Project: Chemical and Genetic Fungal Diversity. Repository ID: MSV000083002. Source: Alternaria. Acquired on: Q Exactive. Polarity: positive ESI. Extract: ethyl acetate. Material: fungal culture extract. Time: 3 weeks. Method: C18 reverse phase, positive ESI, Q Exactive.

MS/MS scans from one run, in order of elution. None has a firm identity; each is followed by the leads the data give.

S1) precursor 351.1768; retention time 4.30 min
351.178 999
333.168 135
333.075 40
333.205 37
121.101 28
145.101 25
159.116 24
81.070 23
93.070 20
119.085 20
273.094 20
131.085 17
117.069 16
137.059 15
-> Tentative composition C17H28NaO6+. A better scan would help confirm this.

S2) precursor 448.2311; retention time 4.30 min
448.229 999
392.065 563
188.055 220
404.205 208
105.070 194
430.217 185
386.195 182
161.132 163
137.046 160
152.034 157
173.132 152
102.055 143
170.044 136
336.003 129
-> Tentative composition C24H34NO7+.
Assigned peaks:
102.055 C4H8NO2+
105.070 C8H9+
152.034 C7H6NO3+
161.132 C12H17+
170.044 C7H8NO4+
173.132 C13H17+
188.055 C7H10NO5+
386.195 C22H28NO5+ (C2H6O2 lost)
404.205 C22H30NO6+ (C2H4O lost)
448.229 precursor

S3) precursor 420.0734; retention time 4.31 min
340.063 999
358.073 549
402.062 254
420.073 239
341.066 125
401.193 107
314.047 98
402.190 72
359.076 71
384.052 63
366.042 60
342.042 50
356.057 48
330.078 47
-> Likely iron adduct ion: FeC18H22NO7+.
